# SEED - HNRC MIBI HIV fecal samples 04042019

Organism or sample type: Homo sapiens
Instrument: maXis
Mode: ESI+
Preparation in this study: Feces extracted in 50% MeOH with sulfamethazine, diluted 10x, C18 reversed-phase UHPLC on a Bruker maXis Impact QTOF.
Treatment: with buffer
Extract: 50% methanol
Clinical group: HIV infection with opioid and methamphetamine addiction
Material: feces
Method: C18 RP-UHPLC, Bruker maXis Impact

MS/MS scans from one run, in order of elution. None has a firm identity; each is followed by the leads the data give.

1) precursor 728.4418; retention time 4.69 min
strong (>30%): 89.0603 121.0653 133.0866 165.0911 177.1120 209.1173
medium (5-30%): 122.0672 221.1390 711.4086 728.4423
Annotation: [M+NH4]+ of C34H62O15; best candidate, uncertain: OCCOCCOCCOCCOCCOCCOCCOCCOCCOCCOCCOCCOCCOCCOc1ccccc1. Likely class: Phenol ethers. Estimated probability 0.68.
Peak formulas, by exact mass: 728.4423 C34H66NO15+ precursor; 221.1390 C10H21O5+; 209.1173 C12H17O3+; 165.0911 C10H13O2+; 121.0653 C8H9O+; 89.0603 C4H9O2+
Chance of each structure for C34H62O15 [M+NH4]+: OCCOCCOCCOCCOCCOCCOCCOCCOCCOCCOCCOCCOCCOCCOc1ccccc1 0.68; not listed 0.32

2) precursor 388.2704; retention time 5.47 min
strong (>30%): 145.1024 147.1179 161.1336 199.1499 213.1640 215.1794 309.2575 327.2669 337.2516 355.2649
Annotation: Small ions: 161.1336 C12H17+, 147.1179 C11H15+, 145.1024 C11H13+. No confident formula. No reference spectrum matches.

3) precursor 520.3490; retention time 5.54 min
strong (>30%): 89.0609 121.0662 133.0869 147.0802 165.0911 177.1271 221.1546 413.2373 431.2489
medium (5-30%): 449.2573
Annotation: Best ion formula, uncertain: C26H50NO9+. A better scan would help confirm this.

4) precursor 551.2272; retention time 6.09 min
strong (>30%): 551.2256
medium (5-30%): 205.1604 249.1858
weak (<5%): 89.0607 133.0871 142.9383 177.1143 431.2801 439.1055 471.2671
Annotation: Small ions: 89.0607 C4H9O2+. Commonly read as 89.0607 (polyethylene glycol unit), though other structures fit. No confident formula. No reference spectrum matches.

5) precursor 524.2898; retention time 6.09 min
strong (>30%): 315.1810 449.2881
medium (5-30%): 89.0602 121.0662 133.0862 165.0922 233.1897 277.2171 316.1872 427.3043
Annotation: The ion is C24H46NO9S+. A better scan would help confirm this. Much of the strong signal is not assigned to this ion.

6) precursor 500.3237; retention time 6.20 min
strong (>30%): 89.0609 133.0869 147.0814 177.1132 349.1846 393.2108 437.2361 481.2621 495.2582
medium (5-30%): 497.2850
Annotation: Small ions: 89.0609 C4H9O2+. Commonly read as 89.0609 (polyethylene glycol unit), though other structures fit. No confident formula. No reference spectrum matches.

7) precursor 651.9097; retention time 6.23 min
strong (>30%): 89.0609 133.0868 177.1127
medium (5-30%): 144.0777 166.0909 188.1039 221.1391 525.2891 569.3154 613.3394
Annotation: Small ions: 89.0609 C4H9O2+. Commonly read as 89.0609 (polyethylene glycol unit), though other structures fit. No confident formula. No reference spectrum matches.

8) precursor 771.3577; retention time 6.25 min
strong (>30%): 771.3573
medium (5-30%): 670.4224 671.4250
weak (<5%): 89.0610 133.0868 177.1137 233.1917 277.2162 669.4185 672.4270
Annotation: Small ions: 89.0610 C4H9O2+. No confident formula. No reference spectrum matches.

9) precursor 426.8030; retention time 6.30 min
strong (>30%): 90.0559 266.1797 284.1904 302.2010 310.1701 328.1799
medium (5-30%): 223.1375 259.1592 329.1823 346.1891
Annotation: Small ions: 90.0559 C3H8NO2+. No confident formula. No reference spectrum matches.

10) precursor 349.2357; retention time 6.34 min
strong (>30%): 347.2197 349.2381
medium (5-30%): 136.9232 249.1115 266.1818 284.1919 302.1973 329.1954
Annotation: No confident formula. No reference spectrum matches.

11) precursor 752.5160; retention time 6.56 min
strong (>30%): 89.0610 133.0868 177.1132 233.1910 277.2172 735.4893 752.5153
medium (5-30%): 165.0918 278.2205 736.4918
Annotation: Tentatively CC(C)(C)CC(C)(C)c1ccc(OCCOCCOCCOCCOCCOCCOCCOCCOCCOCCOCCOCCO)cc1 or a related isomer (C38H70O13, [M+NH4]+). Estimated probability 0.52.
Peak formulas, by exact mass: 752.5153 C38H74NO13+ precursor; 735.4893 C38H71O13+ (NH3 lost); 277.2172 C18H29O2+; 233.1910 C16H25O+; 177.1132 C8H17O4+; 165.0918 C10H13O2+; 89.0610 C4H9O2+
Chance of each structure for C38H70O13 [M+NH4]+: CC(C)(C)CC(C)(C)c1ccc(OCCOCCOCCOCCOCCOCCOCCOCCOCCOCCOCCOCCO)cc1 0.30; CCCCCCCCc1ccc(OCCOCCOCCOCCOCCOCCOCCOCCOCCOCCOCCOCCO)cc1 0.12; not listed 0.58

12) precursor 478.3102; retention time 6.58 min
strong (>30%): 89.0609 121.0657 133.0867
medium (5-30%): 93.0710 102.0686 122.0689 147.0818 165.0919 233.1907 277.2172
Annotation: Small ions: 121.0657 C8H9O+, 93.0710 C7H9+, 89.0609 C4H9O2+. Commonly read as 89.0609 (polyethylene glycol unit), though other structures fit. No confident formula. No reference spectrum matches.

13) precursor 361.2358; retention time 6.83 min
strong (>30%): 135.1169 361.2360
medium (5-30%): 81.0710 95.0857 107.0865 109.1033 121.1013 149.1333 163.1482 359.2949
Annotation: C20H34NaO4+; most likely C20H34O4 as [M+Na]+. No structure assigned. Estimated probability 0.82.
Peak formulas, by exact mass: 361.2360 C20H34NaO4+ precursor; 163.1482 C12H19+; 149.1333 C11H17+; 135.1169 C10H15+; 121.1013 C9H13+; 107.0865 C8H11+; 95.0857 C7H11+; 81.0710 C6H9+
Chance of each structure for C20H34O4 [M+Na]+: aphidicolin, CC1(CO)C(O)CCC2(C)C1CCC1CC3CC12CCC3(O)CO 0.13; Kirenol, CC1(C(O)CO)C=C2CCC3C(C)(CO)CC(O)CC3(C)C2CC1 0.06; not listed 0.81

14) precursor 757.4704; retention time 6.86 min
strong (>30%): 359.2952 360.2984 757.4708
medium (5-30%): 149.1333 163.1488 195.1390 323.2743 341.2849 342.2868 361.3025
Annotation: Best ion formula, uncertain: C38H70NaO13+. Another ion of the same compound would help confirm this. Estimated probability 0.64.
Peak formulas, by exact mass: 757.4708 C38H70NaO13+ precursor; 195.1390 C12H19O2+; 163.1488 C12H19+; 149.1333 C11H17+

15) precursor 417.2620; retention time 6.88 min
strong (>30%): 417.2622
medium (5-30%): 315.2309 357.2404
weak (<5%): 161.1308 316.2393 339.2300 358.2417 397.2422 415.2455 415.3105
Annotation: Tentative formulas, best first: C23H38NaO5+ (63% of fragment height). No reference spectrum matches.

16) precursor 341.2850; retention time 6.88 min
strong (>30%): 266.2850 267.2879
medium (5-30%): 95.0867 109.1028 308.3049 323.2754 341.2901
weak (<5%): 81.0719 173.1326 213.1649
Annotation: Best ion formula, uncertain: C24H37O+. Another ion of the same compound would help confirm this. Much of the strong signal is not assigned to this ion.

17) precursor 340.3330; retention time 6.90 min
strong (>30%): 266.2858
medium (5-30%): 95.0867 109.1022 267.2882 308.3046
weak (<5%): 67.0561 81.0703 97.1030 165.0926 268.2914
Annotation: Small ions: 109.1022 C8H13+, 95.0867 C7H11+. Tentative formulas, best first: C20H42N3O+ (49% of fragment height). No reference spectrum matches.

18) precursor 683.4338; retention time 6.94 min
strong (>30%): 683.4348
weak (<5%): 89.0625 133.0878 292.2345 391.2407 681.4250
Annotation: Best ion formula, uncertain: C35H64NaO11+. Another ion of the same compound would help confirm this.

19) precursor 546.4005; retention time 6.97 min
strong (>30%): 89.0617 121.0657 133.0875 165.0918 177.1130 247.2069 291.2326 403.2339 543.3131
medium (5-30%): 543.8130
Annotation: Tentatively CCCCCCCCCc1ccc(OCCOCCOCCOCCOCCOCCOCCO)cc1 or a related isomer (C29H52O8, [M+NH4]+). Likely class: Benzene and substituted derivatives. Estimated probability 0.52.
Peak formulas, by exact mass: 403.2339 C20H35O8+; 291.2326 C19H31O2+; 247.2069 C17H27O+; 165.0918 C10H13O2+; 121.0657 C8H9O+
Chance of each structure for C29H52O8 [M+NH4]+: CCCCCCCCCc1ccc(OCCOCCOCCOCCOCCOCCOCCO)cc1 0.21; CCCCCCC(C)(C)c1ccc(OCCOCCOCCOCCOCCOCCOCCO)cc1 0.18; not listed 0.61

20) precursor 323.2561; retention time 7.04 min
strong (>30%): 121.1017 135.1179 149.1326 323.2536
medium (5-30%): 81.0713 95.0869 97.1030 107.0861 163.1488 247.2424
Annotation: Small ions: 121.1017 C9H13+, 107.0861 C8H11+, 95.0869 C7H11+, 81.0713 C6H9+. Tentative formulas, best first: C18H36NaO3+ (78% of fragment height). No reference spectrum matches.

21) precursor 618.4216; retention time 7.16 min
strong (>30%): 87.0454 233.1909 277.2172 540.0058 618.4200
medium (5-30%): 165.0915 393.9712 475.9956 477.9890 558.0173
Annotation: Small ions: 87.0454 C4H7O2+. No confident formula. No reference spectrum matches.

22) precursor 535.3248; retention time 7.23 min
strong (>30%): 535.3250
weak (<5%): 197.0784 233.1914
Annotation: Best ion formula, uncertain: C28H48NaO8+. A better scan would help confirm this. Estimated probability 0.82.
Peak formulas, by exact mass: 535.3250 C28H48NaO8+ precursor; 233.1914 C16H25O+; 197.0784 C8H14NaO4+

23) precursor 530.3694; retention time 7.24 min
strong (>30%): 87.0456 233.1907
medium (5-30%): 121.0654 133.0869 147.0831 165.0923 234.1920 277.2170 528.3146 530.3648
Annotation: The ion is C28H52NO8+. A better scan would help confirm this.

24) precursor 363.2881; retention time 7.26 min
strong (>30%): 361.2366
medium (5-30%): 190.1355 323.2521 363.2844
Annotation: The ion is C21H40NaO3+. Another ion of the same compound would help confirm this. Much of the strong signal is not assigned to this ion.

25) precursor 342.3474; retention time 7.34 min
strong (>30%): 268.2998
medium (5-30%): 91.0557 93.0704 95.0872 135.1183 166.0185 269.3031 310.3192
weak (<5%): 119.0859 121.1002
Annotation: Small ions: 135.1183 C10H15+, 93.0704 C7H9+. Tentative formulas, best first: C20H44N3O+ (46% of fragment height). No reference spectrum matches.

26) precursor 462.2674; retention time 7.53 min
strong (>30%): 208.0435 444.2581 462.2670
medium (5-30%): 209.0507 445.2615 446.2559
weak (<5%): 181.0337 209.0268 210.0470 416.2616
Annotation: Mass differences fit H2O to 444.2581. Tentative formulas, best first: C26H40NO4S+ (78% of fragment height). Top candidate: [M+H]+ of C26H39NO4S. If C26H40NO4S+: peaks explained: 444.2581 C26H38NO3S+, 208.0435 C10H10NO2S+. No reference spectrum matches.

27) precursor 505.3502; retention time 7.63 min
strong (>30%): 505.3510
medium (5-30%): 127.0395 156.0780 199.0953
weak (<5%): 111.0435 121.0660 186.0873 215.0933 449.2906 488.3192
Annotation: C28H50NaO6+; most likely C28H50O6 as [M+Na]+. No structure assigned. Estimated probability 0.71.
Peak formulas, by exact mass: 505.3510 C28H50NaO6+ precursor; 449.2906 C24H42NaO6+ (C4H8 lost); 215.0933 C10H15O5+; 199.0953 C8H16NaO4+; 127.0395 C6H7O3+; 121.0660 C8H9O+

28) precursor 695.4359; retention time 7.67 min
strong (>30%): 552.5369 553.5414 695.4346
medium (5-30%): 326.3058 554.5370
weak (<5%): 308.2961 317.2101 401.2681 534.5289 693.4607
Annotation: The ion is C36H64NaO11+. Another ion of the same compound would help confirm this. Much of the strong signal is not assigned to this ion.

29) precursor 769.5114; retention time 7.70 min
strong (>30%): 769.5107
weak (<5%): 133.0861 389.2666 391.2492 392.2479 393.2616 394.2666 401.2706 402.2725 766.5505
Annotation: Best ion formula, uncertain: C42H73O12+. Estimated probability 0.59.
Peak formulas, by exact mass: 769.5107 C42H73O12+ precursor; 401.2706 C25H37O4+; 393.2616 C30H33+; 391.2492 C23H35O5+
Chance of each structure for C42H72O12 [M+H]+: COC1C(C)C(C(C)C2OC3(CCC(C)(C4CCC(C)(C5OC(C6OC(C)(OC)C(C)CC6C)CC5C)O4)O3)CC(O)C2C)OC(O)(C(C)C(=O)O)C1C 0.38; not listed 0.62

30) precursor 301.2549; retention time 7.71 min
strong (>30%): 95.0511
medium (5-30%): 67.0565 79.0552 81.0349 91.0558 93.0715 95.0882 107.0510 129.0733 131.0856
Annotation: Small ions: 81.0349 C5H5O+, 79.0552 C6H7+. Tentative formulas, best first: C18H34FO2+ (69% of fragment height). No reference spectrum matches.

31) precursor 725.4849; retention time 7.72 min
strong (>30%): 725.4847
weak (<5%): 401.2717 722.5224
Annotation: Best ion formula, uncertain: C38H70NaO11+. Another ion of the same compound would help confirm this.

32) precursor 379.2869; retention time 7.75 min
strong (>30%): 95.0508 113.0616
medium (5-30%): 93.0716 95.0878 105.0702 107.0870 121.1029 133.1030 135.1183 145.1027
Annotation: Small ions: 145.1027 C11H13+, 135.1183 C10H15+, 107.0870 C8H11+, 105.0702 C8H9+. No confident formula. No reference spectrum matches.

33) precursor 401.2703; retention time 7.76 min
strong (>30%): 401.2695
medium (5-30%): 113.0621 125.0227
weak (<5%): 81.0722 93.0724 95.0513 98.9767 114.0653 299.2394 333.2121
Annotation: No confident formula. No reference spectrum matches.

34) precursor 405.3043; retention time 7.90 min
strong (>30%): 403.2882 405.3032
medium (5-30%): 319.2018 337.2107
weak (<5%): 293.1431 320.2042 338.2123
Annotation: Tentative formulas, best first: C22H45O4S+ (51% of fragment height). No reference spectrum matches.
